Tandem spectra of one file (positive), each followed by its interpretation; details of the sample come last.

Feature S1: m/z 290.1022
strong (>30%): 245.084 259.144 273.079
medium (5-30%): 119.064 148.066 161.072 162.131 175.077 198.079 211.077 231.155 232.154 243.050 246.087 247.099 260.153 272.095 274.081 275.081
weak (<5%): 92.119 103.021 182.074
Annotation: Mass differences fit NH3 to 273.079, H2O to 272.095, CH3NO to 245.084. No formula scored well. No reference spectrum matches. Elutes at 220 s.

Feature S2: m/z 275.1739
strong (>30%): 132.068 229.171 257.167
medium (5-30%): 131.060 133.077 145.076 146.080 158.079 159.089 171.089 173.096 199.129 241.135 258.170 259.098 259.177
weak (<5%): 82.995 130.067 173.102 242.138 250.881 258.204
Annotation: Tentatively 9-(1H-benzimidazol-2-yl)nonanoic acid, O=C(O)CCCCCCCCc1nc2ccccc2[nH]1 (C16H22N2O2, [M+H]+). Elutes at 220 s.
Possible structures for C16H22N2O2 [M+H]+ (probability): 9-(1H-benzimidazol-2-yl)nonanoic acid, O=C(O)CCCCCCCCc1nc2ccccc2[nH]1 (0.69); none of these (0.31)
Peaks: 131.060: C8H7N2+; 133.077: C8H9N2+; 145.076: C9H9N2+; 173.096: C12H13O+; 229.171: C15H21N2+; 241.135: C15H17N2O+; 257.167: C16H21N2O+

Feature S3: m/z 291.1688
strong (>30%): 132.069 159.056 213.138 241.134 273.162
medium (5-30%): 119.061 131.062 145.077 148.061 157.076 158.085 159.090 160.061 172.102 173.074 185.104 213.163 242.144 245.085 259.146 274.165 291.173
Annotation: Ion C16H23N2O3+, likely [M+H]+ of C16H22N2O3; structure open. Elutes at 223 s.
Peaks: 119.061: C7H7N2+; 131.062: C8H7N2+; 145.077: C9H9N2+; 157.076: C10H9N2+; 159.056: C9H7N2O+; 213.138: C14H17N2+; 241.134: C15H17N2O+; 259.146: C15H19N2O2+; 273.162: C16H21N2O2+; 291.173: C16H23N2O3+ (precursor)

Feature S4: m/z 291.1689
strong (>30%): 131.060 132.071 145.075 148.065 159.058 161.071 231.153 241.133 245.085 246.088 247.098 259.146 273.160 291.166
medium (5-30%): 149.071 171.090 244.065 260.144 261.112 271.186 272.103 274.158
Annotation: Mass differences fit H2O to 273.160. No formula scored well. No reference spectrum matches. Elutes at 225 s.

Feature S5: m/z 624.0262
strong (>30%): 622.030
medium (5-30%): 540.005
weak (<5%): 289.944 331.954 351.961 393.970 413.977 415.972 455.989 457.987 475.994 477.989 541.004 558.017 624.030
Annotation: Reads as inorganic or metal-containing ion. A better scan would help confirm this. Elutes at 226 s.

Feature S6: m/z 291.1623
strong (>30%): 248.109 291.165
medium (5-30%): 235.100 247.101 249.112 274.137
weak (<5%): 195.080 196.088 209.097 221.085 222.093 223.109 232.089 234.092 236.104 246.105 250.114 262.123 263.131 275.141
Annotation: Mass differences fit NH3 to 274.137, C4H8 to 235.100. Tentative formulas, best first: C15H23N4S+ (78% of fragment height); C17H24ClN2+ (82% of fragment height). If right, neutral C15H22N4S, [M+H]+. Under C15H23N4S+: fragments: 274.137 C15H20N3S+, 247.101 C12H15N4S+, 246.105 C13H16N3S+, 235.100 C11H15N4S+. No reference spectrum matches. Elutes at 228 s.

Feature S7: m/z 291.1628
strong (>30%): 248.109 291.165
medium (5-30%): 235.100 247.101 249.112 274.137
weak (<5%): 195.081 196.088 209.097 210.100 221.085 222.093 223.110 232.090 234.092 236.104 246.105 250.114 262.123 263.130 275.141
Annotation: Mass differences fit NH3 to 274.137, C4H8 to 235.100. Tentative formulas, best first: C15H23N4S+ (74% of fragment height); C17H24ClN2+ (83% of fragment height). If right, neutral C15H22N4S, [M+H]+. Under C15H23N4S+: main product ions: 274.137 C15H20N3S+, 247.101 C12H15N4S+, 246.105 C13H16N3S+, 235.100 C11H15N4S+. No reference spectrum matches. Elutes at 229 s.

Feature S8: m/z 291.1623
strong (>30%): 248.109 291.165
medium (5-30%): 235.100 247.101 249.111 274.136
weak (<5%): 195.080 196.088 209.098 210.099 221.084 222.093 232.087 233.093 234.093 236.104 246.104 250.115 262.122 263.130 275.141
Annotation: Mass differences fit NH3 to 274.136, C4H8 to 235.100. Tentative formulas, best first: C15H23N4S+ (72% of fragment height); C17H24ClN2+ (81% of fragment height). If right, neutral C15H22N4S, [M+H]+. Under C15H23N4S+: fragments: 274.136 C15H20N3S+, 247.101 C12H15N4S+, 246.104 C13H16N3S+, 235.100 C11H15N4S+. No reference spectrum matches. Elutes at 230 s.

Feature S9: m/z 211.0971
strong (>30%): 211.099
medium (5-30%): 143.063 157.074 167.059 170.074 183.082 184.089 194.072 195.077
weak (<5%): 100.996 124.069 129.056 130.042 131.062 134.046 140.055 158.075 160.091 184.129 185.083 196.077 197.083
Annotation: The ion is C12H11N4+. A better scan would help confirm this. Elutes at 235 s.

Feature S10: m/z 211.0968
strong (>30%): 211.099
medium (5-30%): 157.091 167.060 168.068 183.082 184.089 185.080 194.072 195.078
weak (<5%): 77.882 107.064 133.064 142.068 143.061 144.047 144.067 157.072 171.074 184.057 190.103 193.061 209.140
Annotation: Ion C12H11N4+, likely [M+H]+ of C12H10N4; structure open. Elutes at 237 s.
Possible structures for C12H10N4 [M+H]+ (probability): 2,3-Phenazinediamine, Nc1cc2nc3ccccc3nc2cc1N (0.18); none of these (0.82)
Peaks: 143.061: C9H7N2+; 167.060: C11H7N2+; 184.089: C11H10N3+; 185.080: C10H9N4+; 194.072: C12H8N3+; 211.099: C12H11N4+ (precursor)

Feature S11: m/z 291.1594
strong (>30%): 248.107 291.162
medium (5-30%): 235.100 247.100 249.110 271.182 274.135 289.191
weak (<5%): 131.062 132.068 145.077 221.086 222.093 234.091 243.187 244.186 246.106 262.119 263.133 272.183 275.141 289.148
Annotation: Ion C18H19N4+, likely [M+H]+ of C18H18N4; structure open. Elutes at 238 s.
Possible structures for C18H18N4 [M+H]+ (probability): spiro[1,3-dihydroimidazo[4,5-b]phenazine-2,1'-cyclohexane], c1ccc2nc3cc4c(cc3nc2c1)NC1(CCCCC1)N4 (0.23); none of these (0.77)
Peaks: 145.077: C9H9N2+; 235.100: C14H11N4+; 247.100: C15H11N4+; 274.135: C18H16N3+; 291.162: C18H19N4+ (precursor)

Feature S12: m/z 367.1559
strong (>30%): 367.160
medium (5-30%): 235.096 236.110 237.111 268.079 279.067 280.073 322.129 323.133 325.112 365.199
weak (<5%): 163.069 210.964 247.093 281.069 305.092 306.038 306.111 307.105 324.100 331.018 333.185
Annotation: Tentative composition C22H24ClN2O+. Elutes at 238 s.

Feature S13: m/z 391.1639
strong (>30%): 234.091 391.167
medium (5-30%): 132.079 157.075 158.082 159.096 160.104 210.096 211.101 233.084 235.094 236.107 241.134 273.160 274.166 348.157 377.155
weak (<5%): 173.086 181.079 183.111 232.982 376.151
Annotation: Mass differences fit HNCO to 348.157, C6H12O6 to 211.101. No formula scored well. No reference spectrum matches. Elutes at 245 s.

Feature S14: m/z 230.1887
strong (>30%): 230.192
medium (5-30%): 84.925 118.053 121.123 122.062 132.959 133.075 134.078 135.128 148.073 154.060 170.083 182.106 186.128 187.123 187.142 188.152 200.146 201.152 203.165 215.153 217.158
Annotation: Tentative composition C16H24N+. Elutes at 247 s.

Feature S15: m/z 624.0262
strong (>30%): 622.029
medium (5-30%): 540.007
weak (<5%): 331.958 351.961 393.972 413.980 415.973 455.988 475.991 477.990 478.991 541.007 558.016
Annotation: Reads as inorganic or metal-containing ion. A better scan would help confirm this. Elutes at 250 s.

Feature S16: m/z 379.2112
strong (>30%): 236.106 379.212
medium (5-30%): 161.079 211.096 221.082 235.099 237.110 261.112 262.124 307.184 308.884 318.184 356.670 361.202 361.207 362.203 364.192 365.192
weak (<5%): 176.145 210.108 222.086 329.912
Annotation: Tentative formulas, best first: C21H31O6+ (69% of fragment height). If right, neutral C21H30O6, [M+H]+. Under C21H31O6+: fragments: 365.192 C20H29O6+, 361.202 C21H29O5+, 261.112 C15H17O4+, 235.099 C13H15O4+, 221.082 C12H13O4+, 211.096 C11H15O4+, 161.079 C7H13O4+. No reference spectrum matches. Elutes at 251 s.

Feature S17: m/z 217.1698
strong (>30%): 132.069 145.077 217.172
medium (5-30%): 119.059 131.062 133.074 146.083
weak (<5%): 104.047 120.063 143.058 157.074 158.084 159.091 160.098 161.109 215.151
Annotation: Likely 2-heptyl-1H-benzimidazole, CCCCCCCc1nc2ccccc2[nH]1 (C14H20N2, [M+H]+). Likely class: Benzimidazoles. Elutes at 255 s.
Possible structures for C14H20N2 [M+H]+ (probability): 2-heptyl-1H-benzimidazole, CCCCCCCc1nc2ccccc2[nH]1 (0.71); none of these (0.29)
Peaks: 119.059: C7H7N2+ (piece *c1nc2ccccc2[nH]1); 131.062: C8H7N2+ (piece *Cc1nc2ccccc2[nH]1); 145.077: C9H9N2+ (piece *CCc1nc2ccccc2[nH]1); 217.172: C14H21N2+ (precursor)

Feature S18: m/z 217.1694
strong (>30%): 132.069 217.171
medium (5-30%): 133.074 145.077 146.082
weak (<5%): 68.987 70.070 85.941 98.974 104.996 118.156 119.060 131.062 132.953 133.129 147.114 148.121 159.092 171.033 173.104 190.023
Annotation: Likely 2-heptyl-1H-benzimidazole, CCCCCCCc1nc2ccccc2[nH]1 (C14H20N2, [M+H]+). Likely class: Benzimidazoles. Elutes at 256 s.
Possible structures for C14H20N2 [M+H]+ (probability): 2-heptyl-1H-benzimidazole, CCCCCCCc1nc2ccccc2[nH]1 (0.70); none of these (0.30)
Peaks: 119.060: C7H7N2+ (piece *c1nc2ccccc2[nH]1); 131.062: C8H7N2+ (piece *Cc1nc2ccccc2[nH]1); 145.077: C9H9N2+ (piece *CCc1nc2ccccc2[nH]1); 217.171: C14H21N2+ (precursor)

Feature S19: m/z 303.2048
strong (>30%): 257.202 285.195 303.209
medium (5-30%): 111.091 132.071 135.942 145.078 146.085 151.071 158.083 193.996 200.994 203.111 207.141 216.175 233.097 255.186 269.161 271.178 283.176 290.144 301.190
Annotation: Tentative composition C18H27N2O2+. Elutes at 258 s.
Peaks: 111.091: C6H11N2+; 145.078: C9H9N2+; 216.175: C15H22N+; 255.186: C17H23N2+; 257.202: C17H25N2+; 271.178: C17H23N2O+; 285.195: C18H25N2O+; 303.209: C18H27N2O2+ (precursor)

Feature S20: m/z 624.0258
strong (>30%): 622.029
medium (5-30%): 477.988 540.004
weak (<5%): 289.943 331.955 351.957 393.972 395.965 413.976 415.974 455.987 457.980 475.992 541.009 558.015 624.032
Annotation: Reads as inorganic or metal-containing ion. A better scan would help confirm this. Elutes at 258 s.

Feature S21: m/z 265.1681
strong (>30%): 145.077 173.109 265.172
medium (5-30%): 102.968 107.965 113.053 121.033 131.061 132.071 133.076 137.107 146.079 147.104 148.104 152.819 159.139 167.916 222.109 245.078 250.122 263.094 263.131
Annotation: Ion C18H21N2+, likely [M+H]+ of C18H20N2; structure open. Elutes at 258 s.

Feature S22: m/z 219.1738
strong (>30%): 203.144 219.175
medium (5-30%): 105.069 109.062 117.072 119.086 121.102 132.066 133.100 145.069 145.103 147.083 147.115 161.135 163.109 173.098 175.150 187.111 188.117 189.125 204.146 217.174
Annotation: C15H24O2, seen as [M+H-H2O]+; assigned to 3,5-Di-tert-butyl-4-hydroxybenzyl alcohol, CC(C)(C)c1cc(CO)cc(C(C)(C)C)c1O. A better scan would help confirm this. Elutes at 260 s.
Possible structures for C15H24O2 [M+H-H2O]+ (probability): 3,5-Di-tert-butyl-4-hydroxybenzyl alcohol, CC(C)(C)c1cc(CO)cc(C(C)(C)C)c1O (0.93); none of these (0.07)
Peaks: 105.069: C8H9+; 119.086: C9H11+; 121.102: C9H13+; 133.100: C10H13+; 145.103: C11H13+; 175.150: C13H19+; 189.125: C13H17O+; 203.144: C14H19O+

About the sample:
Mass spectrometer: impact
Preparation in this study: Sea surface water extracted on C18 or carbon solid phase; aerosol collected as sea spray; injections of 5-20 uL; reversed-phase LC on Bruker maXis Impact QTOF.
Run details: extract: carbon solid-phase filter; material: sea surface water; method: injection 20 uL
Project: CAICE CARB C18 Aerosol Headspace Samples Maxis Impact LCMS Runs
Tags: CAICE
